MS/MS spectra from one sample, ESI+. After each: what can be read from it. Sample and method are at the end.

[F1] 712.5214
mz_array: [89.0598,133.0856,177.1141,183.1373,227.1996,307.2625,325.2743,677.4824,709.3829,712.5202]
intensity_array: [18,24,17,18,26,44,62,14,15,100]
label: ["C4H9O2+",null,null,"C11H19O2+","C14H27O2+","C20H35O2+","C20H37O3+","C36H69O11+ loss of H2O + NH3",null,"C36H74NO12+ (precursor)"]
Which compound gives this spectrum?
Tentative composition C36H74NO12+. Estimated probability 0.74. Eluted at 401 s.

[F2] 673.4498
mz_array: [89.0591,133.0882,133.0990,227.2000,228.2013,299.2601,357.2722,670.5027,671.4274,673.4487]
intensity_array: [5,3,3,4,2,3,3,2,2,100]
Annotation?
Tentative composition C36H65O11+. A better scan would help confirm this. Eluted at 402 s.

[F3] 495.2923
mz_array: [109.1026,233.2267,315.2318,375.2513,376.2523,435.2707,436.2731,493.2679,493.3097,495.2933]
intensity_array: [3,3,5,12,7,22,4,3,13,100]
label: [null,"C17H29+",null,null,null,"C23H40NaO6+ loss of C2H4O2",null,null,null,"C25H44NaO8+ (precursor)"]
Which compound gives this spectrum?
Tentative composition C25H44NaO8+. Estimated probability 0.77. Eluted at 402 s.

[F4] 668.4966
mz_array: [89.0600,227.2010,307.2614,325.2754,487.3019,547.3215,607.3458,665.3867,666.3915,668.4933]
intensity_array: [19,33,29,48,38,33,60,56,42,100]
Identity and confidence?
Tentative composition C34H70NO11+. The call may need more than this one scan. Eluted at 402 s.

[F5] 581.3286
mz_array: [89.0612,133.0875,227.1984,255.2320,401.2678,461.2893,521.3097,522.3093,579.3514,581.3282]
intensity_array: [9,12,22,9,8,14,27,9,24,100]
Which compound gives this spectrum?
Tentative composition C31H49O10+. A better scan would help confirm this. Eluted at 403 s.

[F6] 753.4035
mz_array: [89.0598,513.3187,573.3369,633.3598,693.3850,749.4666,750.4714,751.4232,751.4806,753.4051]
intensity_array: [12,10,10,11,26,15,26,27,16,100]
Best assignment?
Precursor loses C6H12O6 to 573.3369. Fragments with one fitting formula: 89.0598 C4H9O2+. Possible markers: 89.0598 (polyethylene glycol unit). Formula: undetermined. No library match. Eluted at 403 s.

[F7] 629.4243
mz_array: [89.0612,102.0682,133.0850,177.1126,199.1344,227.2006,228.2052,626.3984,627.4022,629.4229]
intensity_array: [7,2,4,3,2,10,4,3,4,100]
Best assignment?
Tentative composition C34H61O10+. A better scan would help confirm this. Eluted at 403 s.

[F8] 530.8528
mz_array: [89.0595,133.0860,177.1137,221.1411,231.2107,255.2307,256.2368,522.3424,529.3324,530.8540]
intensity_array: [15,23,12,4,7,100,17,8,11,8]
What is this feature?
Fragments with one fitting formula: 89.0595 C4H9O2+. Formula: undetermined. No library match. Eluted at 404 s.

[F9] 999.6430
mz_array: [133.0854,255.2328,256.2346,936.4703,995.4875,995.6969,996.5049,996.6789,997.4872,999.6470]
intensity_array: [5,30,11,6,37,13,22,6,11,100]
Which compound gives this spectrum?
Tentative composition C48H96NaO19+. This ion alone may not settle the call. Eluted at 404 s.

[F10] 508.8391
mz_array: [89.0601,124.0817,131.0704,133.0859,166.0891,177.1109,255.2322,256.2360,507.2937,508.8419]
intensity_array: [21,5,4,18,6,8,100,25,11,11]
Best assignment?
Fragments with one fitting formula: 89.0601 C4H9O2+. Possible markers: 89.0601 (polyethylene glycol unit). Formula: undetermined. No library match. Eluted at 404 s.

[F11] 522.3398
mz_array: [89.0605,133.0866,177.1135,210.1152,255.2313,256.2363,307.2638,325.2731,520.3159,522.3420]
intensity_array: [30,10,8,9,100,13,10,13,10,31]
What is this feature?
Fragments with one fitting formula: 89.0605 C4H9O2+. Possible markers: 89.0605 (polyethylene glycol unit). Formula: undetermined. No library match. Eluted at 404 s.

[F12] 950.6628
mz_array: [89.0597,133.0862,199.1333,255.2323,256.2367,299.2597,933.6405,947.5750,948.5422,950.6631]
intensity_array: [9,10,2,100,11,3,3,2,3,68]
label: ["C4H9O2+",null,null,"C16H31O2+",null,null,null,null,null,"C46H96NO18+ (precursor)"]
What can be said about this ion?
[M+NH4]+ of C46H92O18; probably CCCCCCCCCCCCCC(=O)OCCOCCOCCOCCOCCOCCOCCOCCOCCOCCOCCOCCOCCOCCOCCOCCO or a near isomer. Estimated probability 0.72. Eluted at 405 s.
Structure candidates for C46H92O18 [M+NH4]+, most likely first: CCCCCCCCCCCCCC(=O)OCCOCCOCCOCCOCCOCCOCCOCCOCCOCCOCCOCCOCCOCCOCCOCCO, p=0.72 | other, p=0.28

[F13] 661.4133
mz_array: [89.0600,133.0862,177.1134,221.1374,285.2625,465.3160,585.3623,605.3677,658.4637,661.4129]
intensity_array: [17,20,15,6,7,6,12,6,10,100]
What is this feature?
Tentative composition C34H61O12+. A better scan would help confirm this. Eluted at 405 s.

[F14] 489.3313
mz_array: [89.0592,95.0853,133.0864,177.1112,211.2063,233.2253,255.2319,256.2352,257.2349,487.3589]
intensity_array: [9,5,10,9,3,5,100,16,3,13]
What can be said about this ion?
Fragments with one fitting formula: 89.0592 C4H9O2+. Formula: undetermined. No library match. Eluted at 405 s.

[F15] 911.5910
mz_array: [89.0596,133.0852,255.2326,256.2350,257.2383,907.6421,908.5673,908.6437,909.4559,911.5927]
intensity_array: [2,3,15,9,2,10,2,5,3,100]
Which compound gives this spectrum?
[M+Na]+ of C44H88O17; probably CCCCCCCCCCCCCC(=O)OCCOCCOCCOCCOCCOCCOCCOCCOCCOCCOCCOCCOCCOCCOCCO or a near isomer. Eluted at 406 s.

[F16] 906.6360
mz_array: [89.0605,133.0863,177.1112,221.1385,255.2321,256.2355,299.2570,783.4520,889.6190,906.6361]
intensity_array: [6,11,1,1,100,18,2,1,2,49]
label: ["C4H9O2+",null,null,null,"C16H31O2+",null,null,null,null,"C44H92NO17+ (precursor)"]
What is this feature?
[M+NH4]+ of C44H88O17; probably CCCCCCCCCCCCCC(=O)OCCOCCOCCOCCOCCOCCOCCOCCOCCOCCOCCOCCOCCOCCOCCO or a near isomer. Class: Fatty Acyls. Estimated probability 0.78. Eluted at 406 s.
Structure candidates for C44H88O17 [M+NH4]+, most likely first: CCCCCCCCCCCCCC(=O)OCCOCCOCCOCCOCCOCCOCCOCCOCCOCCOCCOCCOCCOCCOCCO, p=0.78 | other, p=0.22

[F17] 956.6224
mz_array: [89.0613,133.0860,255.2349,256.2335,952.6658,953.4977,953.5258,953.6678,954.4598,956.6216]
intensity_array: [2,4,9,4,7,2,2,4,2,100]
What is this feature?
Formula: undetermined. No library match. Eluted at 406 s.

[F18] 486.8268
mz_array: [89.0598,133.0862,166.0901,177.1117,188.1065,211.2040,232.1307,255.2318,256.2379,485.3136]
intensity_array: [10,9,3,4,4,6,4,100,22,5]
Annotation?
Fragments with one fitting formula: 89.0598 C4H9O2+. Formula: undetermined. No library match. Eluted at 406 s.

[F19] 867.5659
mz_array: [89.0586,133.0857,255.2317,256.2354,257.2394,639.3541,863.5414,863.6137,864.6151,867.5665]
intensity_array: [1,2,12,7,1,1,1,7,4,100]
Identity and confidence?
Tentative composition C42H84NaO16+. This ion alone may not settle the call. Eluted at 407 s.

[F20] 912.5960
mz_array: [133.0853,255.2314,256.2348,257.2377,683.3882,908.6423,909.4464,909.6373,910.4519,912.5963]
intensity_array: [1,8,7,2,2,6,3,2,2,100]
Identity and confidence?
Tentative composition C49H87NO12P+. A better scan would help confirm this. Eluted at 407 s.

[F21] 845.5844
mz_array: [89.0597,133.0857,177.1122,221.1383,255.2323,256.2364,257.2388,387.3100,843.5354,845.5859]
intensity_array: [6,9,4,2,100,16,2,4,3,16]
label: ["C4H9O2+",null,null,null,"C16H31O2+",null,null,null,null,"C42H85O16+ (precursor)"]
Best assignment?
Tentatively CCCCCCCCCCCCCC(=O)OCCOCCOCCOCCOCCOCCOCCOCCOCCOCCOCCOCCOCCOCCO or a related isomer (C42H84O16, [M+H]+). Estimated probability 0.62. Eluted at 408 s.
Structure candidates for C42H84O16 [M+H]+, most likely first: CCCCCCCCCCCCCC(=O)OCCOCCOCCOCCOCCOCCOCCOCCOCCOCCOCCOCCOCCOCCO, p=0.62 | other, p=0.38

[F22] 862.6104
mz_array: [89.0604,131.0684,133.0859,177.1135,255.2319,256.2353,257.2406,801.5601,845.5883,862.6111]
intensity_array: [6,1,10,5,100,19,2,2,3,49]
label: ["C4H9O2+",null,null,null,"C16H31O2+",null,null,null,null,"C42H88NO16+ (precursor)"]
Best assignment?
[M+NH4]+ of C42H84O16; probably CCCCCCCCCCCCCC(=O)OCCOCCOCCOCCOCCOCCOCCOCCOCCOCCOCCOCCOCCOCCO or a near isomer. Estimated probability 0.78. Eluted at 410 s.
Structure candidates for C42H84O16 [M+NH4]+, most likely first: CCCCCCCCCCCCCC(=O)OCCOCCOCCOCCOCCOCCOCCOCCOCCOCCOCCOCCOCCOCCO, p=0.78 | other, p=0.22

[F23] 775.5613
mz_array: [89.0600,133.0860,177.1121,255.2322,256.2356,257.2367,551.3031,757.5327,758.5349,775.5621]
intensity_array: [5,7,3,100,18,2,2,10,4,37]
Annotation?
Tentative composition C39H81O14+. What was isolated is the M+2 isotope of that ion. Estimated probability 0.66. Eluted at 410 s.

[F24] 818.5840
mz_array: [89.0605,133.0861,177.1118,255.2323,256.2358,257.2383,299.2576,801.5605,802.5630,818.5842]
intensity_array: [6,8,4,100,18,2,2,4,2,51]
label: ["C4H9O2+",null,null,"C16H31O2+",null,null,null,null,null,"C40H84NO15+ (precursor)"]
Which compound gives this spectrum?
[M+NH4]+ of C40H80O15; probably CCCCCCCCCCCCCC(=O)OCCOCCOCCOCCOCCOCCOCCOCCOCCOCCOCCOCCOCCO or a near isomer. Estimated probability 0.78. Eluted at 410 s.
Structure candidates for C40H80O15 [M+NH4]+, most likely first: CCCCCCCCCCCCCC(=O)OCCOCCOCCOCCOCCOCCOCCOCCOCCOCCOCCOCCOCCO, p=0.78 | other, p=0.22

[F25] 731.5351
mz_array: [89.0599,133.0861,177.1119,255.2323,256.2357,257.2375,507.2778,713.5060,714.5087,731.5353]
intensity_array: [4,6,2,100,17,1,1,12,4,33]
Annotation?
Tentative composition C37H77O13+. What was isolated is the M+2 isotope of that ion. Estimated probability 0.74. Eluted at 411 s.

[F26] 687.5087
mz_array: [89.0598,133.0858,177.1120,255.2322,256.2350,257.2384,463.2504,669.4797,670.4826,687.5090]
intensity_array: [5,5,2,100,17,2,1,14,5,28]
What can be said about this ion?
Ion C35H73O12+, likely [M+H]+ of C35H72O12; structure open. Class: Organooxygen compounds. What was isolated is the M+2 isotope of that ion. Estimated probability 0.71. Eluted at 412 s.

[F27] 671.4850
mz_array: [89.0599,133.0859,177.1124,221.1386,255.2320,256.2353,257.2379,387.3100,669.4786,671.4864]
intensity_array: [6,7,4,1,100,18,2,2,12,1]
label: [null,null,null,null,"C16H31O2+",null,null,null,null,"C36H72KO8+ (precursor)"]
Identity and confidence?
Tentative composition C36H72KO8+. Estimated probability 0.70. Eluted at 412 s.
Structure candidates for C36H72O8 [M+K]+, most likely first: CCCCCCCCCCCCCC(=O)OCCOCCOCCOCCOCCOCCOCCCCCCCCCC (in silico), p=0.17 | other, p=0.83

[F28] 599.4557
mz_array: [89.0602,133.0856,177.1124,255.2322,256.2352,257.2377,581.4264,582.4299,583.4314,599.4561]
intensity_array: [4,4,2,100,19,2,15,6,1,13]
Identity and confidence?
Tentative composition C31H65O10+. What was isolated is the M+2 isotope of that ion. Estimated probability 0.71. Eluted at 413 s.

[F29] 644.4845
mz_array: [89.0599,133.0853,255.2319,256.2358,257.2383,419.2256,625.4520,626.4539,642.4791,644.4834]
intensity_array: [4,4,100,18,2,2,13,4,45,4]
label: [null,null,"C16H31O2+",null,null,null,null,null,null,null]
What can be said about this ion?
Tentative composition C34H71KNO7+. This ion alone may not settle the call. Estimated probability 0.71. Eluted at 414 s.

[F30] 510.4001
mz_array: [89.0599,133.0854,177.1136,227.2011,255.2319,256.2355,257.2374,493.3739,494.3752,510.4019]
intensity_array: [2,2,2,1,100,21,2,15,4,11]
label: [null,null,null,null,"C16H31O2+",null,null,"C26H53O8+ loss of NH3",null,"C26H56NO8+ (precursor)"]
Which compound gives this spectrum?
Tentatively CCCCCCCCCCCCCC(=O)OCCOCCOCCOCCOCCOCCO or a related isomer (C26H52O8, [M+NH4]+). Estimated probability 0.60. Eluted at 418 s.
Structure candidates for C26H52O8 [M+NH4]+, most likely first: CCCCCCCCCCCCCC(=O)OCCOCCOCCOCCOCCOCCO, p=0.60 | other, p=0.40

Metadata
Organism or sample type: Homo sapiens
MS platform: maXis
Preparation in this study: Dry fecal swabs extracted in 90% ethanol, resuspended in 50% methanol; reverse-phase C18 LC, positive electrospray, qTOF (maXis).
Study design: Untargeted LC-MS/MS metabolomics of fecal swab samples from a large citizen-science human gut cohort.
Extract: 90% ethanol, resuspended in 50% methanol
Material: feces
Data set: AmericanGut3K dataset
